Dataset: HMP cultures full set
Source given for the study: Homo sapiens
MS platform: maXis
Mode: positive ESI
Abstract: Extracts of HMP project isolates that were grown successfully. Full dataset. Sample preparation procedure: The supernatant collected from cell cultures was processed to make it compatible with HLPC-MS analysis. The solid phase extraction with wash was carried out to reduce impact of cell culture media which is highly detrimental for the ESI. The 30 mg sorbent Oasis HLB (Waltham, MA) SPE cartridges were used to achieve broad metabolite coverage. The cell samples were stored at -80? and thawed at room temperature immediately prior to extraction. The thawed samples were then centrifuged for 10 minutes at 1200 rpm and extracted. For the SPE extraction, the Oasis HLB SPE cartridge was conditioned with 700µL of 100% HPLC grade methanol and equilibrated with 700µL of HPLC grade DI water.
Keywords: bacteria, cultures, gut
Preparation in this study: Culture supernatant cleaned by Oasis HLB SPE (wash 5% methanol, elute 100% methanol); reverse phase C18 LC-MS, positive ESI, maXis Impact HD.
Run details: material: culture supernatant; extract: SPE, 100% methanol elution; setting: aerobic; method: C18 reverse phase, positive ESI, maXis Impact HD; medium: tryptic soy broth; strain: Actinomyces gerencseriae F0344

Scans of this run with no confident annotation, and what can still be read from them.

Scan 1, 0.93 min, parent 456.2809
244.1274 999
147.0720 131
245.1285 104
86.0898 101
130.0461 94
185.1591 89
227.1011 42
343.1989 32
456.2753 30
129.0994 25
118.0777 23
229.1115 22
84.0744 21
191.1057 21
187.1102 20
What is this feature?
Tentative composition C21H38N5O6+.
Ranked candidates for C21H37N5O6 [M+H]+: CCC(C)C(N)C(=O)NC(C(=O)N1CCCC1C(=O)NC(CCC(N)=O)C(=O)O)C(C)C (in silico) (6%); CC(C)CC(N)C(=O)NC(C(=O)N1CCCC1C(=O)NC(CCC(N)=O)C(=O)O)C(C)C (in silico) (4%); not listed (90%)
Peak formulas, by exact mass: 227.1011 C10H15N2O4+; 244.1274 C10H18N3O4+; 456.2753 precursor

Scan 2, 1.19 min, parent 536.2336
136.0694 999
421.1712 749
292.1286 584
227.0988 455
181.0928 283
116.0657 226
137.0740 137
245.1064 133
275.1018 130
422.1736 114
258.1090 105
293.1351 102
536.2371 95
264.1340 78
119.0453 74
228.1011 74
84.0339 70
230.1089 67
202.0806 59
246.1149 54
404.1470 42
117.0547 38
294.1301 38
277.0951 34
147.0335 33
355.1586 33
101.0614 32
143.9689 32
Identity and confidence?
Likely formula C24H33N5O9 ([M+H]+, ion C24H34N5O9+). Likely class: Carboxylic acids and derivatives.
Ranked candidates for C24H33N5O9 [M+H]+: NC(=O)CCC(NC(=O)C(N)Cc1ccc(O)cc1)C(=O)NC(CCC(=O)O)C(=O)N1CCCC1C(=O)O (in silico) (19%); not listed (81%)
Peak formulas, by exact mass: 119.0453 C3H7N2O3+; 181.0928 C4H13N4O4+; 202.0806 C7H12N3O4+; 227.0988 C5H15N4O6+; 245.1064 C17H13N2+; 264.1340 C13H18N3O3+; 275.1018 C14H15N2O4+; 292.1286 C14H18N3O4+; 293.1351 C11H21N2O7+; 421.1712 C19H25N4O7+; 536.2371 precursor

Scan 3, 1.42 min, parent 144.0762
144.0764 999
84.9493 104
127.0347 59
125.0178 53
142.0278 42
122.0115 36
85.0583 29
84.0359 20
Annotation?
Tentative composition C5H10N3O2+.
